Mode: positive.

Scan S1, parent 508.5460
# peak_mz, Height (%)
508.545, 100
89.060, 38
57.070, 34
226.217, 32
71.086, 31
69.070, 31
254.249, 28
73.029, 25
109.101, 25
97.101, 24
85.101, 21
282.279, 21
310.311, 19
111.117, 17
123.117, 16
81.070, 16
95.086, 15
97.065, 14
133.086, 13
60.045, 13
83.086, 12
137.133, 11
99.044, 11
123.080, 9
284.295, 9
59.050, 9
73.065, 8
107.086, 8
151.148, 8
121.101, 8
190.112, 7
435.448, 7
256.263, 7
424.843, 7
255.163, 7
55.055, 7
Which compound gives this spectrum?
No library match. No confident formula. Small ions: 151.148 C11H19+, 137.133 C10H17+, 133.086 C6H13O3+, 123.117 C9H15+, 123.080 C8H11O+, 121.101 C9H13+, 111.117 C8H15+, 109.101 C8H13+, 107.086 C8H11+, 99.044 C5H7O2+, 97.101 C7H13+, 97.065 C6H9O+, 95.086 C7H11+, 89.060 C4H9O2+, 85.101 C6H13+, 83.086 C6H11+, 81.070 C6H9+, 73.065 C4H9O+, 73.029 C3H5O2+, 71.086 C5H11+, 69.070 C5H9+, 60.045 C2H6NO+, 59.050 C3H7O+, 57.070 C4H9+, 55.055 C4H7+. Commonly read as 133.086 (polyethylene glycol unit), 89.060 (polyethylene glycol unit), though other structures fit. Observed at 440 s.

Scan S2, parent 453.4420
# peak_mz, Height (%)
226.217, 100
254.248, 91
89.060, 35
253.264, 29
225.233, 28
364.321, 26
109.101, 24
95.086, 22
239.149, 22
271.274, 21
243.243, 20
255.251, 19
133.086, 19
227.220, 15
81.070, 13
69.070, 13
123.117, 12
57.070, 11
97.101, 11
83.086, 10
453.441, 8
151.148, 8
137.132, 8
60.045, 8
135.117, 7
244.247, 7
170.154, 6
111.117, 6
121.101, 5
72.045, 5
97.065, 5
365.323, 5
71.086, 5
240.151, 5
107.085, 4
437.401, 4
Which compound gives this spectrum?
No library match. No confident formula. Small ions: 170.154 C10H20NO+, 151.148 C11H19+, 137.132 C10H17+, 135.117 C10H15+, 133.086 C6H13O3+, 123.117 C9H15+, 121.101 C9H13+, 111.117 C8H15+, 109.101 C8H13+, 97.101 C7H13+, 97.065 C6H9O+, 95.086 C7H11+, 89.060 C4H9O2+, 83.086 C6H11+, 81.070 C6H9+, 72.045 C3H6NO+, 69.070 C5H9+, 60.045 C2H6NO+, 57.070 C4H9+. Commonly read as 133.086 (polyethylene glycol unit), 89.060 (polyethylene glycol unit), though other structures fit. Observed at 430 s.

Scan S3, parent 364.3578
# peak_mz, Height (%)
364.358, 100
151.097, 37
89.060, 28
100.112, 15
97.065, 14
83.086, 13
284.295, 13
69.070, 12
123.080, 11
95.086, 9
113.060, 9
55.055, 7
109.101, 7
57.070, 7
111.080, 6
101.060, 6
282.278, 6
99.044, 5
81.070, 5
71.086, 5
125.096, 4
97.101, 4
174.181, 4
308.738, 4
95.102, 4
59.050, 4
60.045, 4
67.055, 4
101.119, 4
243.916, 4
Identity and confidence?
Ion formula probably C24H46NO+. The call may need more than this one scan. Observed at 441 s.
Fragment ions: m/z 55.055 C4H7+; m/z 57.070 C4H9+; m/z 59.050 C3H7O+; m/z 60.045 C2H6NO+; m/z 67.055 C5H7+; m/z 69.070 C5H9+; m/z 71.086 C5H11+; m/z 81.070 C6H9+; m/z 83.086 C6H11+; m/z 95.086 C7H11+; m/z 97.065 C6H9O+; m/z 97.101 C7H13+; m/z 100.112 C6H14N+; m/z 109.101 C8H13+; m/z 111.080 C7H11O+; m/z 123.080 C8H11O+; m/z 125.096 C8H13O+; m/z 284.295 C18H38NO+ loss of C6H8; m/z 364.358 precursor

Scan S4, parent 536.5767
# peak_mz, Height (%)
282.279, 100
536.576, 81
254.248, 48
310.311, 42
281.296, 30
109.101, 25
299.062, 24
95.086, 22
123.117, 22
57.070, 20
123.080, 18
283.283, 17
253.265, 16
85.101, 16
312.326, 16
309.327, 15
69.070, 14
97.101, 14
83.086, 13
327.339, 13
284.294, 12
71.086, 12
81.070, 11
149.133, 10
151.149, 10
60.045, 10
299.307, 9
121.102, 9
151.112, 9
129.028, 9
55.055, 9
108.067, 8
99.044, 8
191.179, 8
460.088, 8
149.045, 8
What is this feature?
Ion formula probably C36H74NO+. The call may need more than this one scan. Observed at 434 s.
Fragment ions: m/z 55.055 C4H7+; m/z 57.070 C4H9+; m/z 60.045 C2H6NO+; m/z 69.070 C5H9+; m/z 71.086 C5H11+; m/z 81.070 C6H9+; m/z 83.086 C6H11+; m/z 85.101 C6H13+; m/z 95.086 C7H11+; m/z 97.101 C7H13+; m/z 109.101 C8H13+; m/z 121.102 C9H13+; m/z 123.117 C9H15+; m/z 149.133 C11H17+; m/z 151.149 C11H19+; m/z 191.179 C14H23+; m/z 254.248 C16H32NO+; m/z 282.279 C18H36NO+; m/z 284.294 C18H38NO+; m/z 310.311 C20H40NO+; m/z 312.326 C20H42NO+; m/z 536.576 precursor

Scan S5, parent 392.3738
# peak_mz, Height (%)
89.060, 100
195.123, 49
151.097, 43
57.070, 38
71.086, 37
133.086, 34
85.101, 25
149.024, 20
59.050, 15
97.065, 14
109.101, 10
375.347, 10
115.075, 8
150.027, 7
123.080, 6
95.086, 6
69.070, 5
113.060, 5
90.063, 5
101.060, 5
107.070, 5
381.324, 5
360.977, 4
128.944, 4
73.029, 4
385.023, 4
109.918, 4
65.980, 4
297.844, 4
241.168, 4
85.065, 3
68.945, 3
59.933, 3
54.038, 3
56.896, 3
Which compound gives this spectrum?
Tentatively 2-[2-(2-hexadecoxyethoxy)ethoxy]ethanol, CCCCCCCCCCCCCCCCOCCOCCOCCO or a related isomer (C22H46O4, [M+NH4]+). Likely class: Organooxygen compounds. Observed at 427 s.
Chance of each structure for C22H46O4 [M+NH4]+: 2-[2-(2-hexadecoxyethoxy)ethoxy]ethanol, CCCCCCCCCCCCCCCCOCCOCCOCCO 51%; none of these 49%
Fragment ions: m/z 57.070 C4H9+; m/z 59.050 C3H7O+; m/z 69.070 C5H9+; m/z 71.086 C5H11+; m/z 73.029 C3H5O2+; m/z 85.101 C6H13+; m/z 95.086 C7H11+; m/z 97.065 C6H9O+; m/z 101.060 C5H9O2+; m/z 107.070 C4H11O3+; m/z 109.101 C8H13+; m/z 113.060 C6H9O2+; m/z 115.075 C6H11O2+; m/z 123.080 C8H11O+; m/z 151.097 C6H15O4+; m/z 375.347 C22H47O4+ loss of NH3

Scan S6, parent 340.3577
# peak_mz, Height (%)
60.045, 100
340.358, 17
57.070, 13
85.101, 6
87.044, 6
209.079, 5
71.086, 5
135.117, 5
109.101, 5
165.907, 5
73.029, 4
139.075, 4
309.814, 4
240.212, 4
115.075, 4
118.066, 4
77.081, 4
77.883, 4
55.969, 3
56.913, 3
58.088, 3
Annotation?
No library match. Tentative formulas, best first: C22H46NO+ (49% of fragment height). Top candidate: [M+H]+ of C22H45NO. Assuming C22H46NO+: main product ions: 135.117 C10H15+, 109.101 C8H13+, 85.101 C6H13+, 71.086 C5H11+, 60.045 C2H6NO+, 57.070 C4H9+. Observed at 431 s.

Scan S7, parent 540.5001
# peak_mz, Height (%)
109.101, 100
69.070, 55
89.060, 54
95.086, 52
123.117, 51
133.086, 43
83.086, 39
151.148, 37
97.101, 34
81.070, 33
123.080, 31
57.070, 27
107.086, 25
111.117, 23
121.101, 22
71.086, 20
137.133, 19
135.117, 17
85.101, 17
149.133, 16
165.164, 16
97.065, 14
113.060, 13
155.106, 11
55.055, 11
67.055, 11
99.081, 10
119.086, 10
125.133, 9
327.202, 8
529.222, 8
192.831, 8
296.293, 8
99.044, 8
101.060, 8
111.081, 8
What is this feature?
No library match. No confident formula. Small ions: 165.164 C12H21+, 155.106 C9H15O2+, 151.148 C11H19+, 149.133 C11H17+, 137.133 C10H17+, 135.117 C10H15+, 133.086 C6H13O3+, 125.133 C9H17+, 123.117 C9H15+, 123.080 C8H11O+, 121.101 C9H13+, 119.086 C9H11+, 113.060 C6H9O2+, 111.117 C8H15+, 111.081 C7H11O+, 109.101 C8H13+, 107.086 C8H11+, 101.060 C5H9O2+, 99.081 C6H11O+, 99.044 C5H7O2+, 97.101 C7H13+, 97.065 C6H9O+, 95.086 C7H11+, 89.060 C4H9O2+, 85.101 C6H13+, 83.086 C6H11+, 81.070 C6H9+, 71.086 C5H11+, 69.070 C5H9+, 67.055 C5H7+, 57.070 C4H9+, 55.055 C4H7+. Commonly read as 133.086 (polyethylene glycol unit), 89.060 (polyethylene glycol unit), though other structures fit. Observed at 438 s.

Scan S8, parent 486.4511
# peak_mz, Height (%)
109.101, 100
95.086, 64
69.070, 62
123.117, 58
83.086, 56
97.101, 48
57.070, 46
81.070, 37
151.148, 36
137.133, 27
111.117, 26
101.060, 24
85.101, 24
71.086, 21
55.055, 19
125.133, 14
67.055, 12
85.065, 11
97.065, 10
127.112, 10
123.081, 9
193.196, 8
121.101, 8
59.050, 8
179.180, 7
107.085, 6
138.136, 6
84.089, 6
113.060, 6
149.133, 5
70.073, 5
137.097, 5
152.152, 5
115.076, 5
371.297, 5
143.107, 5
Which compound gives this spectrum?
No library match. Tentative formulas, best first: C29H60NO4+ (100% of fragment height). Assuming C29H60NO4+: peaks explained: 193.196 C14H25+, 179.180 C13H23+, 151.148 C11H19+, 149.133 C11H17+, 143.107 C8H15O2+, 137.133 C10H17+, 137.097 C9H13O+, 127.112 C8H15O+, 125.133 C9H17+, 123.117 C9H15+, 123.081 C8H11O+, 121.101 C9H13+, 115.076 C6H11O2+, 113.060 C6H9O2+, 111.117 C8H15+, 109.101 C8H13+, 107.085 C8H11+, 101.060 C5H9O2+, 97.101 C7H13+, 97.065 C6H9O+, 95.086 C7H11+, 85.101 C6H13+, 85.065 C5H9O+, 83.086 C6H11+, 81.070 C6H9+, 71.086 C5H11+, 69.070 C5H9+, 67.055 C5H7+, 59.050 C3H7O+, 57.070 C4H9+, 55.055 C4H7+. Observed at 435 s.

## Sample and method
MS platform: Q Exactive
Run type: blank
Method: no injection blank
Keywords: Human milk, Breastmilk
Repository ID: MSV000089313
